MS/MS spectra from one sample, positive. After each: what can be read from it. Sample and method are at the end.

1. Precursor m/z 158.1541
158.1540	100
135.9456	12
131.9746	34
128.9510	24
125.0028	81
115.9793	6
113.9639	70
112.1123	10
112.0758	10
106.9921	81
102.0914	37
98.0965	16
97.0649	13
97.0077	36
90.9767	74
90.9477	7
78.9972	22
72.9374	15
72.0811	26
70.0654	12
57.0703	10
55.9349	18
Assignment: Best ion formula, uncertain: C9H20NO+. Some main peaks are unassigned, so the spectrum may be mixed. Elutes at 257 s.

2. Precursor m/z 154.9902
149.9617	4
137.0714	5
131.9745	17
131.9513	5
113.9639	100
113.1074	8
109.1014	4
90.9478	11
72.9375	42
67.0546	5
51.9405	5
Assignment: Reads as inorganic or metal-containing ion. Elutes at 259 s.

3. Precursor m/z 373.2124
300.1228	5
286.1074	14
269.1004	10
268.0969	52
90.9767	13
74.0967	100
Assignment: Formula candidates: C21H29N2O4+ 0.56. If right, neutral C21H28N2O4, [M+H]+. Under C21H29N2O4+: fragment formulas: 300.1228 C17H18NO4+, 286.1074 C16H16NO4+, 74.0967 C4H12N+. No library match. Elutes at 259 s.

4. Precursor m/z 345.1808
300.1237	8	C17H18NO4+ (loss of C2H7N)
298.1076	7
287.1112	5
286.1075	32	C16H16NO4+ (loss of C3H9N)
269.1006	14
268.0969	100	C16H14NO3+ (loss of C3H11NO)
133.0863	6
90.9767	7
89.0599	7
80.9480	5
64.9778	10
Assignment: Best ion formula, uncertain: C19H25N2O4+. The call may need more than this one scan. Elutes at 260 s.

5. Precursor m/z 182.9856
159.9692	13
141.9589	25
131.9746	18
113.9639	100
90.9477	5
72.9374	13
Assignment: Reads as inorganic or metal-containing ion. Elutes at 260 s.

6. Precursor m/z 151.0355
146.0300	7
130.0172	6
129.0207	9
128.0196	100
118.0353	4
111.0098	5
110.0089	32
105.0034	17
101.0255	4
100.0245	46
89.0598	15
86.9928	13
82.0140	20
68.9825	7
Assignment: Reads as magnesium adduct ion (MgC5H7N2O2+). Elutes at 261 s.

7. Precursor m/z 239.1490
239.1492	9	C10H23O6+ precursor
195.1232	22	C8H19O5+ (loss of C2H4O)
183.9895	11
180.9053	6
167.1545	10
163.0755	26
133.0863	35	C6H13O3+ (loss of C4H10O3)
123.1172	7	C9H15+ (loss of CH8O6)
123.0809	18	C8H11O+ (loss of C2H12O5)
121.1014	7	C9H13+ (loss of CH10O6)
111.0806	9	C7H11O+ (loss of C3H12O5)
109.1014	10	C8H13+ (loss of C2H10O6)
105.0337	33	C7H5O+ (loss of C3H18O5)
100.1122	31
95.0856	7	C7H11+ (loss of C3H12O6)
90.9767	22
89.0598	100	C4H9O2+ (loss of C6H14O4)
73.0287	23	C3H5O2+ (loss of C7H18O4)
69.0702	8	C5H9+ (loss of C5H14O6)
62.9822	8
59.0496	21	C3H7O+ (loss of C7H16O5)
57.0703	10	C4H9+ (loss of C6H14O6)
Assignment: [M+H]+ of C10H22O6, probably pentaethylene glycol, OCCOCCOCCOCCOCCO. Class: Organooxygen compounds. Elutes at 261 s.
Chance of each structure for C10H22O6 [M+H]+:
  pentaethylene glycol, OCCOCCOCCOCCOCCO: 83%
  other: 17%

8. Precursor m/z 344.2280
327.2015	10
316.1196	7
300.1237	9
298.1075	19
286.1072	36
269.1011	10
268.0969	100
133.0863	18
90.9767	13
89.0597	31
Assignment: Composition C14H34NO8+; not identified further. Some main peaks are unassigned, so the spectrum may be mixed. Elutes at 261 s.

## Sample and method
Acquired on: Q Exactive
Study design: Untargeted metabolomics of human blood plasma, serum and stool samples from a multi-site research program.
This injection: run type: standard
Title: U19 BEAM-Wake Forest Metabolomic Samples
Tags: Serum, Plasma, Fecal
